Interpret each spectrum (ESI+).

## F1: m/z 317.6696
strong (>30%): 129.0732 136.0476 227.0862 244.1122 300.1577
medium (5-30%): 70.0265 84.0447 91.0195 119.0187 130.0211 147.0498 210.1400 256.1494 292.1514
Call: Fragments with one fitting formula: 84.0447 C4H6NO+. RT = 122 s

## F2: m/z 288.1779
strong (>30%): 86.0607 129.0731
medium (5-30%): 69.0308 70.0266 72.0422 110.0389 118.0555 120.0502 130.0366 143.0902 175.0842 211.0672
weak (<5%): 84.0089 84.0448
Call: Reads as magnesium adduct ion (MgC11H26N3O4+). (p = 0.55). RT = 133 s

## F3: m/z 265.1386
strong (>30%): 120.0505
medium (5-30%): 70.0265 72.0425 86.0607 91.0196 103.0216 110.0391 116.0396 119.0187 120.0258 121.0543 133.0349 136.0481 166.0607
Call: Reads as magnesium adduct ion (MgC10H22N2O3Na+). (p = 0.60). RT = 118 s

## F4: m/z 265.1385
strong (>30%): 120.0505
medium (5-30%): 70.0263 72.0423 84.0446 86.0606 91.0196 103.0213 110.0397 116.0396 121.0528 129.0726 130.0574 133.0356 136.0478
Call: Fragments with one fitting formula: 86.0606 C4H8NO+, 84.0446 C4H6NO+. RT = 121 s

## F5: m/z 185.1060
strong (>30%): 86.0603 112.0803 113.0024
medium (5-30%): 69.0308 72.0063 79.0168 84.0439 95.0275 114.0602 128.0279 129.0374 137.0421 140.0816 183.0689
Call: No confident match or formula. RT = 124 s

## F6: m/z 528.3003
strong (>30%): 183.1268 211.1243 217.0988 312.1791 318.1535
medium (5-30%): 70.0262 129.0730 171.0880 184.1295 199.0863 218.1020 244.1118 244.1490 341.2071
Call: Fragments with one fitting formula: 171.0880 C6H11N4O2+. RT = 124 s

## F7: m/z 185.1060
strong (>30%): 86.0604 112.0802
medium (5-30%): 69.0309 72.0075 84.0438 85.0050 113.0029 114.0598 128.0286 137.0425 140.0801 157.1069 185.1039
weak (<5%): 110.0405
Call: Not annotated. RT = 129 s

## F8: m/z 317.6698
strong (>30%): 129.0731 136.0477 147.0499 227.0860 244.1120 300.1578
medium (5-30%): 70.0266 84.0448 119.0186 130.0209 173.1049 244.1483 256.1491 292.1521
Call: Fragments with one fitting formula: 84.0448 C4H6NO+. RT = 117 s

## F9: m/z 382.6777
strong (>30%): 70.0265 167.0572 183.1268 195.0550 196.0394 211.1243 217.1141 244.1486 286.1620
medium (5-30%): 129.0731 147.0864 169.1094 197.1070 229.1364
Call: Unassigned. RT = 134 s

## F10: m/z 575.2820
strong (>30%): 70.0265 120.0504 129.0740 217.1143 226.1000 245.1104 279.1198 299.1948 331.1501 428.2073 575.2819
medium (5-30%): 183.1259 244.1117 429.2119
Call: Unassigned. RT = 113 s

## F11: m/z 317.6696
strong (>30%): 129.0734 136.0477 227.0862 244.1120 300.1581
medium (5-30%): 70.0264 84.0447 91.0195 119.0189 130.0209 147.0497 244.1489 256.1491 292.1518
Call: Fragments with one fitting formula: 84.0447 C4H6NO+. RT = 119 s

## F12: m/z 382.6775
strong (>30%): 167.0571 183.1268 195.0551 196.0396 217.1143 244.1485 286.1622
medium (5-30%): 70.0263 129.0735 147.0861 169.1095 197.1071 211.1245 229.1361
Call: No annotation. RT = 135 s

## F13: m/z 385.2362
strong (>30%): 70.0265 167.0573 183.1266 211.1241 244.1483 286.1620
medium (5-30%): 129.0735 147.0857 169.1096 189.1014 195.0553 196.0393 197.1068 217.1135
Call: Unassigned. RT = 134 s

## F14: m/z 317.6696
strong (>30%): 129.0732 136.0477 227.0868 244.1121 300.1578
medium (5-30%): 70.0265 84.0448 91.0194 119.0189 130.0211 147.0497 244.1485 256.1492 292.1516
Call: Fragments with one fitting formula: 84.0448 C4H6NO+. RT = 123 s

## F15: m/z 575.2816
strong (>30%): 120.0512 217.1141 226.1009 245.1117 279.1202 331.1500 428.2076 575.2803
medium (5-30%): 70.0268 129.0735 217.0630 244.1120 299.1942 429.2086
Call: Unassigned. RT = 115 s

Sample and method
Organism listed for the study: Skin microbe isolates
Acquired on: impact HD
Study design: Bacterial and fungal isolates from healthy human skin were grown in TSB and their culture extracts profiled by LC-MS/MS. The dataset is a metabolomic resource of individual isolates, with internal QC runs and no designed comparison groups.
Medium: TSB
Setting: human skin isolate
Material: culture extract of skin isolate
Extract: SPE HLB, 100% MeOH elution
Project: Human Skin Microbiome Isolates
MassIVE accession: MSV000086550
